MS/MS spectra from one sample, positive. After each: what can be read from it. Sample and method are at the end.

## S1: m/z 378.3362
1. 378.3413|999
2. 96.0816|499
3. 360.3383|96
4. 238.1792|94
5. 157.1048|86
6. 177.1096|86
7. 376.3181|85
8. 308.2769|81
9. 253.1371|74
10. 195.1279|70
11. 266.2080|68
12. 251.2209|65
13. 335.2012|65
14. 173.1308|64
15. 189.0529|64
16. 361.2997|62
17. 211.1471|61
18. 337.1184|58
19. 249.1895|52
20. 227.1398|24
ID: Candidate ion formulas, none certain: C24H44NO2+, score 0.33. By mass alone: 96.0816 C6H10N+. RT = 8.0 min

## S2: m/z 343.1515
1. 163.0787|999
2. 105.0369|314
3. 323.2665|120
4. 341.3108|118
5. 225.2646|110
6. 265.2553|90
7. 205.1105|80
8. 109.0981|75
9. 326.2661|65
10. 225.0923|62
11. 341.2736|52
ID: [M+H]+ of C20H22O5, probably Di(propylene glycol) dibenzoate, CC(COCC(C)OC(=O)c1ccccc1)OC(=O)c1ccccc1. Much of the strong signal is not assigned to this ion. RT = 8.1 min

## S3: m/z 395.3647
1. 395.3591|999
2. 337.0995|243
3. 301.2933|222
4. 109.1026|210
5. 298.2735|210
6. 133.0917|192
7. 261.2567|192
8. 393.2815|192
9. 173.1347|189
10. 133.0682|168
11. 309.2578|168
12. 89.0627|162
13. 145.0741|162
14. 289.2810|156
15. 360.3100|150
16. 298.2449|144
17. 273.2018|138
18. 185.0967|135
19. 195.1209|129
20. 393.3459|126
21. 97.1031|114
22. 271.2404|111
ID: By mass alone: 109.1026 C8H13+. RT = 8.1 min

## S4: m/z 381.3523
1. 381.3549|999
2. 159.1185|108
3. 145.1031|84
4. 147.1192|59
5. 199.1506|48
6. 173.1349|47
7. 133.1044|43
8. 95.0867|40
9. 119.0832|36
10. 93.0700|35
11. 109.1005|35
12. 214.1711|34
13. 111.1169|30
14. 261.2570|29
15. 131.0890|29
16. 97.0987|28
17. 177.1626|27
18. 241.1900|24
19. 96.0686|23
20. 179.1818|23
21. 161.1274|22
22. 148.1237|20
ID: Best ion formula, uncertain: C28H45+. This scan alone may not settle the call. RT = 8.2 min

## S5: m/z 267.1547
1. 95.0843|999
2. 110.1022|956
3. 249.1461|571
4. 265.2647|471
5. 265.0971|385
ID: Best ion formula, uncertain: C13H24NaO4+. This scan alone may not settle the call. RT = 8.1 min

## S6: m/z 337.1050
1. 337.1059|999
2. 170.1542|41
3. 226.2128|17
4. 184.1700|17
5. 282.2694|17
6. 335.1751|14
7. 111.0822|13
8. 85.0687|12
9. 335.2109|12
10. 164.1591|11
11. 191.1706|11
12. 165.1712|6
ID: Best ion formula, uncertain: C18H18NaO5+. Another ion of the same compound would help confirm this. RT = 8.1 min

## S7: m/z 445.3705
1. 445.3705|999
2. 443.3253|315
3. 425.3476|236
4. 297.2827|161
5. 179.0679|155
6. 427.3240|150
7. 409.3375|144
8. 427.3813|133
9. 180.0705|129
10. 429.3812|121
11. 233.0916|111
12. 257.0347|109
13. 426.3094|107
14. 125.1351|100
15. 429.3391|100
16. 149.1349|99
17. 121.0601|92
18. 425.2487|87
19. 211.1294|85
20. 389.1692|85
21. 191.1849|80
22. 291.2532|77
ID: Best ion formula, uncertain: C29H49O3+. This scan alone may not settle the call. RT = 8.0 min

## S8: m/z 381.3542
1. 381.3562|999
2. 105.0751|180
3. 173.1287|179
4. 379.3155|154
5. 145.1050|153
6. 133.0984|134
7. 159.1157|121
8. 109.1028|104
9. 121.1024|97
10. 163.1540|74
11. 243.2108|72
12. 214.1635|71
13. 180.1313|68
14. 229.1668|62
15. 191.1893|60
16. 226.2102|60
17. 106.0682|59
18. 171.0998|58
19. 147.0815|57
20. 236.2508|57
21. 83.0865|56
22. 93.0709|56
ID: Best ion formula, uncertain: C28H45+. This scan alone may not settle the call. RT = 8.1 min

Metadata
Sample origin: Homo sapiens
Acquired on: maXis
Preparation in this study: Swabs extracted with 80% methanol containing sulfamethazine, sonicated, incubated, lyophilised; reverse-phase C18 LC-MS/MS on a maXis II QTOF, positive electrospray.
Treatment: decomposition of donor body outdoors
Extract: 80% methanol
Method: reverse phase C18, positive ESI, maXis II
Material: skin swab
Clinical group: deceased
Dataset: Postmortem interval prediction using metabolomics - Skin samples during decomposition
